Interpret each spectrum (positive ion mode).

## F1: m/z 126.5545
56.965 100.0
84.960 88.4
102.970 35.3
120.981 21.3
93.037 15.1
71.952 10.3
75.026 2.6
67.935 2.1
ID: Reads as inorganic or metal-containing ion. (p = 0.80). tR 0.3 min.

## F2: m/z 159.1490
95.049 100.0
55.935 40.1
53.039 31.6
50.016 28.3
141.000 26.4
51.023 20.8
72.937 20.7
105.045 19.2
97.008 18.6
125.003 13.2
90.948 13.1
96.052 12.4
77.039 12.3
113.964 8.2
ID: Tentative composition C8H19N2O+. Much of the strong signal is not assigned to this ion. tR 0.3 min.

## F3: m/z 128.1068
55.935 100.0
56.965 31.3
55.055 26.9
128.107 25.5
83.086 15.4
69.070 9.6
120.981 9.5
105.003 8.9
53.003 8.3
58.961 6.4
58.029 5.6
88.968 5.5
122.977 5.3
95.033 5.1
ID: Precursor loses CH3NO to 83.086. The ion is C7H14NO+. Much of the strong signal is not assigned to this ion. tR 0.3 min.

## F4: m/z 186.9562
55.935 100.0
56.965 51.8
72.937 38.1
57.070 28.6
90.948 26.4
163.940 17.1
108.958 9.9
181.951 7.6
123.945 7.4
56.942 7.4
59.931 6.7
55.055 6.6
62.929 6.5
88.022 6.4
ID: Reads as inorganic or metal-containing ion. (p = 0.80). tR 0.3 min.

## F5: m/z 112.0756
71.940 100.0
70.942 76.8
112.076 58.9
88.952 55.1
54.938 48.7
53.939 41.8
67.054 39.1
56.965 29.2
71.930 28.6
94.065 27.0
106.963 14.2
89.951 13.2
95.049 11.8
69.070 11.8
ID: Precursor loses NH3 to 95.049, H2O to 94.065, HNCO to 69.070, CH3NO to 67.054. The ion is C6H10NO+. Much of the strong signal is not assigned to this ion. tR 0.3 min.

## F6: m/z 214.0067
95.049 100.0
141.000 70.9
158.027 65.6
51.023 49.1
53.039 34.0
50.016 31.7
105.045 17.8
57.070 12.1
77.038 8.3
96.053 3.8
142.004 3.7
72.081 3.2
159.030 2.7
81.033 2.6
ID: No confident formula. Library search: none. tR 0.3 min.

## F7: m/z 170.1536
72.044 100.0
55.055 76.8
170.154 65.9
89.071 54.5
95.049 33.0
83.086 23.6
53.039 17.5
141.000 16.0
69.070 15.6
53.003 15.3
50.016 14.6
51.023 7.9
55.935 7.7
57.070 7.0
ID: C10H20NO+; most likely C10H19NO as [M+H]+. No structure assigned. (p = 0.79). tR 0.3 min.

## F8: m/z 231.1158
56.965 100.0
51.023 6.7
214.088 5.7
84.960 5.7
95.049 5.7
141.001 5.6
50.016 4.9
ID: Reads as inorganic or metal-containing ion. This scan alone may not settle the call. (p = 0.78). tR 0.3 min.

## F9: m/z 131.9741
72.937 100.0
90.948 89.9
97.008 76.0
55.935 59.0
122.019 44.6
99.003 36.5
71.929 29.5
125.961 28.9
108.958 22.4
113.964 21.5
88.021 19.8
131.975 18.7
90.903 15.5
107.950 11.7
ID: Reads as inorganic or metal-containing ion. (p = 0.80). tR 0.3 min.

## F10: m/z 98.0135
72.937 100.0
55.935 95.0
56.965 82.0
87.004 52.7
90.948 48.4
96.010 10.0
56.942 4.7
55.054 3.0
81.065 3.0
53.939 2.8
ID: Reads as inorganic or metal-containing ion. (p = 0.80). tR 0.3 min.

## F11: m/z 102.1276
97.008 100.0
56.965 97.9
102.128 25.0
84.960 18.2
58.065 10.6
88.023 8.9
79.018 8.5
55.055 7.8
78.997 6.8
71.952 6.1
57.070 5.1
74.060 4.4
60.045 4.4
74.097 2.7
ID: C6H16N+; most likely C6H15N as [M+H]+. No structure assigned. Much of the strong signal is not assigned to this ion. tR 0.4 min.

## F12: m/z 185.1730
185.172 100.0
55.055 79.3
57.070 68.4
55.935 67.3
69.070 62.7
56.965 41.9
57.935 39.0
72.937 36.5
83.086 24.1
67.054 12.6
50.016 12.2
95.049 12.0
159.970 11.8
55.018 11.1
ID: Tentative composition C11H22NO+. What was isolated is the M+1 isotope of that ion. (p = 0.80). tR 0.4 min.

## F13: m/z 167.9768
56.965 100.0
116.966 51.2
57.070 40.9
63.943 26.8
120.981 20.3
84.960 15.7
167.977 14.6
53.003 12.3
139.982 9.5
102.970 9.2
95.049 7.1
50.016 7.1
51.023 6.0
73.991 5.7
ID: Reads as inorganic or metal-containing ion. (p = 0.80). tR 0.4 min.

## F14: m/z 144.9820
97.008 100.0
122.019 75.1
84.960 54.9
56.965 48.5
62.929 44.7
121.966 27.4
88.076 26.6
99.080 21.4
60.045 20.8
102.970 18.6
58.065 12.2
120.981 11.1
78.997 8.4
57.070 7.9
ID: Reads as inorganic or metal-containing ion. This scan alone may not settle the call. (p = 0.78). tR 0.4 min.

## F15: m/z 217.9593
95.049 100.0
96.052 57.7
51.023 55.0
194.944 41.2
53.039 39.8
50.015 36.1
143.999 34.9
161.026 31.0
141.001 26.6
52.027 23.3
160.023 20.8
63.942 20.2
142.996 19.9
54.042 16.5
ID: No confident formula. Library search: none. tR 0.4 min.

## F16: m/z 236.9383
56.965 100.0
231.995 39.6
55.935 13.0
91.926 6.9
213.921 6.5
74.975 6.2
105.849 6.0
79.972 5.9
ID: Reads as inorganic or metal-containing ion. (p = 0.80). tR 0.4 min.

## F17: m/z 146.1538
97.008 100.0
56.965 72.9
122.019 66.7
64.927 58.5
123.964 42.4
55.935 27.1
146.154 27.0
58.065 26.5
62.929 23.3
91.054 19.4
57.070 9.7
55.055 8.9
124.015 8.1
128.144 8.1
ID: Tentative composition C8H20NO+. This spectrum alone may not be enough to confirm it. Much of the strong signal is not assigned to this ion. tR 0.4 min.

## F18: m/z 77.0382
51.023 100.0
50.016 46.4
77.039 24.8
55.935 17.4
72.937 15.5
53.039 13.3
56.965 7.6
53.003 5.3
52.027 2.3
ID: Tentative composition C6H5+. May be an in-source fragment. (p = 0.67). tR 0.4 min.

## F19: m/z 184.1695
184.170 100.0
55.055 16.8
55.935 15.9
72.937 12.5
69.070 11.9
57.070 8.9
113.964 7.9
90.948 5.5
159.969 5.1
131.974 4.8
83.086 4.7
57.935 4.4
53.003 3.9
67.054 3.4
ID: Fragments: 69.070 C5H9+, 57.070 C4H9+, 55.055 C4H7+. The ion is C11H22NO+. tR 0.5 min.

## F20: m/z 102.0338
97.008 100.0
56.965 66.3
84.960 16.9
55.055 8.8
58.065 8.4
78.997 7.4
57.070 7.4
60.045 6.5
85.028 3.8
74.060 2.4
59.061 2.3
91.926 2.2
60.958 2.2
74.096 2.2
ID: No confident formula. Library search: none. tR 0.5 min.

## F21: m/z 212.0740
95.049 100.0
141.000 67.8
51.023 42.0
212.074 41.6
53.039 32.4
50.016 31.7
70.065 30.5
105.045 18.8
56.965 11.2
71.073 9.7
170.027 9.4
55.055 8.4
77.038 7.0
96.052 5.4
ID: Peaks explained: 141.000 C6H5O2S+, 95.049 C6H7O+. Tentative composition C10H14NO2S+. (p = 0.54). tR 0.6 min.
Chance of each structure for C10H13NO2S [M+H]+: 1-(benzenesulfonyl)pyrrolidine, O=S(=O)(c1ccccc1)N1CCCC1, p=0.44 | not listed, p=0.56

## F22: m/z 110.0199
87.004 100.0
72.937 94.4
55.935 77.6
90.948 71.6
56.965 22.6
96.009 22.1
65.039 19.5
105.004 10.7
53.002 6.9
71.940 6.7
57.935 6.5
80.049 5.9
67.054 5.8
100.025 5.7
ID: Reads as inorganic or metal-containing ion. (p = 0.80). tR 0.6 min.

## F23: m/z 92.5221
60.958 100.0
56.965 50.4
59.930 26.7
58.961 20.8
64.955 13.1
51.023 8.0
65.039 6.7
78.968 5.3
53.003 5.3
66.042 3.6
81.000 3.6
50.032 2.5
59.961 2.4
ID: No confident formula. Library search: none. tR 0.7 min.

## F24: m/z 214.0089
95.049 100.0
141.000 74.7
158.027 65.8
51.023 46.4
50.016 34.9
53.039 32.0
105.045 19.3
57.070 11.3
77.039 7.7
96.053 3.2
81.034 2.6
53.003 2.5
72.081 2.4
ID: No confident formula. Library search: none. tR 0.7 min.

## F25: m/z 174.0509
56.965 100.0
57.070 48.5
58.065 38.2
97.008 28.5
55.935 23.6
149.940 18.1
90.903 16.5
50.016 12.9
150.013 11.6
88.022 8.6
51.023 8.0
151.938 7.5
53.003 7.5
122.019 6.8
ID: No confident formula. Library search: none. tR 0.7 min.

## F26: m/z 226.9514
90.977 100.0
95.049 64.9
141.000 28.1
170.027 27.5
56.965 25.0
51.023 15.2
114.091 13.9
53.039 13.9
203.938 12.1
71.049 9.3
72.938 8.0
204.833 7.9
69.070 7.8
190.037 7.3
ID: No confident formula. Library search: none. tR 0.7 min.

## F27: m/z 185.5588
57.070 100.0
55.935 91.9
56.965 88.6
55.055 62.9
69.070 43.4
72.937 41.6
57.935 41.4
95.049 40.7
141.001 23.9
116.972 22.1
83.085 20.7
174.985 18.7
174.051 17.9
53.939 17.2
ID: Reads as inorganic or metal-containing ion. This scan alone may not settle the call. (p = 0.78). tR 0.7 min.

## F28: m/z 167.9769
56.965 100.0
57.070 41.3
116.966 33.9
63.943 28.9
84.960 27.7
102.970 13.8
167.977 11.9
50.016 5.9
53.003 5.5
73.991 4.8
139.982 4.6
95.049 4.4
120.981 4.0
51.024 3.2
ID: Reads as inorganic or metal-containing ion. (p = 0.80). tR 0.8 min.

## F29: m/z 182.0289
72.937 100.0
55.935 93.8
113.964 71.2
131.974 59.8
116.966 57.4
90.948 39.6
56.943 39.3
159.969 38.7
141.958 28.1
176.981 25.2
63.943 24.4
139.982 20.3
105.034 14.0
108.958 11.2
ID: Reads as inorganic or metal-containing ion. (p = 0.80). tR 0.8 min.

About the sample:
Species: Homo sapiens
Instrument: Q Exactive
Material: plasma
Clinical group: first episode psychosis
Data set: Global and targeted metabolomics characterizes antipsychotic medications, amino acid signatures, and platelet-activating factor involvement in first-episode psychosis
